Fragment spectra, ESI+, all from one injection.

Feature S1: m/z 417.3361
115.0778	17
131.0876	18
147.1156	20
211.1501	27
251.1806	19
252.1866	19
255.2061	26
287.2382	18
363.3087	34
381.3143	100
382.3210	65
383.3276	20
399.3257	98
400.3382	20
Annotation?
Losses from the precursor: H2O to 399.3257, 2 H2O to 381.3143. Tentative formulas, best first: C27H45O3+, score 0.88. Assuming C27H45O3+: main product ions: 399.3257 C27H43O2+, 381.3143 C27H41O+, 287.2382 C20H31O+, 147.1156 C11H15+. It comes off at 4.9 min.

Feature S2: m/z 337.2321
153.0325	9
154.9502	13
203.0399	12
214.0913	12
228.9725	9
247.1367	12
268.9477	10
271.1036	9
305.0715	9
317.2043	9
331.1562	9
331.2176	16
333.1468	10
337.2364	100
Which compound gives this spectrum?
Ion formula probably C18H34NaO4+. This ion alone may not settle the call. It comes off at 5.1 min.

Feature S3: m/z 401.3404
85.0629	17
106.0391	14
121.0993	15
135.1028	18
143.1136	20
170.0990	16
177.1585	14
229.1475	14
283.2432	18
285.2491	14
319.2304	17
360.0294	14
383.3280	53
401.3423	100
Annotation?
Ion formula probably C27H45O2+. Some main peaks are unassigned, so the spectrum may be mixed. It comes off at 5.2 min.

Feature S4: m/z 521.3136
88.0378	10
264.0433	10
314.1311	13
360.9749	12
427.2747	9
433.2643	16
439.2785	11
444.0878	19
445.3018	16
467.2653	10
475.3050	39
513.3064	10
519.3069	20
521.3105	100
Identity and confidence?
Ion formula probably C29H45O8+. This scan alone may not settle the call. It comes off at 5.2 min.

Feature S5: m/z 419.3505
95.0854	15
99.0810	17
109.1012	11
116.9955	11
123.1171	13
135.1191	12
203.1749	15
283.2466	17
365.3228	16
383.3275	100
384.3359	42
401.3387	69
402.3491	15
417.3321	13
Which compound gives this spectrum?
Ion formula probably C27H47O3+. It comes off at 5.2 min.
Peak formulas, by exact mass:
  95.0854 = C7H11+
  99.0810 = C6H11O+
  109.1012 = C8H13+
  123.1171 = C9H15+
  365.3228 = C27H41+ (3 H2O lost)
  401.3387 = C27H45O2+ (H2O lost)
Chance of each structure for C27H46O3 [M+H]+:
  4beta,24S-dihydroxycholesterol, CC(C)C(O)CCC(C)C1CCC2C3CC=C4C(O)C(O)CCC4(C)C3CCC12C, p=5%
  cholestan-6-oxo-3,5-diol (LMST01010126), CC(C)CCCC(C)C1CCC2C3CC(=O)C4(O)CC(O)CCC4(C)C3CCC12C, p=5%
  not listed, p=90%

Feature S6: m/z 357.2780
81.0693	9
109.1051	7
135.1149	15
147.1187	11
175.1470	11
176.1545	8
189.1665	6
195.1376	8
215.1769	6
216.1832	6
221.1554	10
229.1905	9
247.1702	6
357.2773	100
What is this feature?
Ion formula probably C24H37O2+. It comes off at 5.2 min.

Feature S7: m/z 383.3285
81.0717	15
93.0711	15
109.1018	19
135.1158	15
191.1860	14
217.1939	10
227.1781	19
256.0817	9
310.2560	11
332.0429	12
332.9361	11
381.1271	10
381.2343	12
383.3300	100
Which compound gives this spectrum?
Ion formula probably C27H43O+. This scan alone may not settle the call. It comes off at 5.3 min.

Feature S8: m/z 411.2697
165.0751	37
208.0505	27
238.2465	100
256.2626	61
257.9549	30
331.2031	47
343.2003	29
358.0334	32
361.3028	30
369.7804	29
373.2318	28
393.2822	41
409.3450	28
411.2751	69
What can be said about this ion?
No annotation. It comes off at 5.5 min.

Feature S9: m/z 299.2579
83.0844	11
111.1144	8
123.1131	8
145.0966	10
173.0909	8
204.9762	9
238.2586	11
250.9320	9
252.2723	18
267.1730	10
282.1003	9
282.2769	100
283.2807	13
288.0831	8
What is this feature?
Ion formula probably C18H35O3+. Some main peaks are unassigned, so the spectrum may be mixed. It comes off at 5.5 min.

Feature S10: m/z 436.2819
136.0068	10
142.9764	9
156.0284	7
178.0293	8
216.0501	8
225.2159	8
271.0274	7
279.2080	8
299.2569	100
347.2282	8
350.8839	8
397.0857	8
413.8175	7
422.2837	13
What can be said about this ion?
Ion formula probably C21H43NO6P+. This scan alone may not settle the call. It comes off at 5.6 min.
Peak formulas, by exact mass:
  279.2080 = C14H32O3P+
  299.2569 = C18H35O3+

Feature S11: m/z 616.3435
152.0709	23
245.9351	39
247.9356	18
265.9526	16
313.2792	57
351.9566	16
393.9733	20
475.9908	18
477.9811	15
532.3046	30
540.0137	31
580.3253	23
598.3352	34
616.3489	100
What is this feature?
Ion formula probably C27H55NO12P+. This scan alone may not settle the call. It comes off at 5.7 min.

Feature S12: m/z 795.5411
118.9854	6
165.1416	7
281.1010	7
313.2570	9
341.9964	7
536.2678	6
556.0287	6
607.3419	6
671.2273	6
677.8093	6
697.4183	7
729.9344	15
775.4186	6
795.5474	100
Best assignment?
Ion formula probably C39H80NaO14+. This ion alone may not settle the call. It comes off at 5.7 min.

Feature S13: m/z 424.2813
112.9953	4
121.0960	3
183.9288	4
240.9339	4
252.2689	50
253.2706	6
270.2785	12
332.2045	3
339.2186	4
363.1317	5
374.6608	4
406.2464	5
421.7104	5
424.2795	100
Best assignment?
Ion formula probably C20H43NO6P+. This scan alone may not settle the call. It comes off at 5.8 min.
Peak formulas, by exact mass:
  252.2689 = C17H34N+
  270.2785 = C17H36NO+
  424.2795 = C20H43NO6P+ precursor

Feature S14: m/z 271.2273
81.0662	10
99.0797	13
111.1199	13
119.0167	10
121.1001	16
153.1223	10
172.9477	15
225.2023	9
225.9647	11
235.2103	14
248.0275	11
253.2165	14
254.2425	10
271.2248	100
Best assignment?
Ion formula probably C16H31O3+. It comes off at 5.8 min.

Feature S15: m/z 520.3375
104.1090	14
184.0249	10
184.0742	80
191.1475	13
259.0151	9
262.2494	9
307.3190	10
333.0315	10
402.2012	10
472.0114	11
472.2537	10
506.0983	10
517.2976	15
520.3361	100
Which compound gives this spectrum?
The ion is C26H51NO7P+. This scan alone may not settle the call. It comes off at 5.8 min.

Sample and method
Organism or sample type: Homo sapiens
Instrument: impact
Clinical group: healthy
Time: day 18
Extract: ethanol-water (9:1)
Method: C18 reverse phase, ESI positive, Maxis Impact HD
Material: feces
Project: Malawi Legume Study
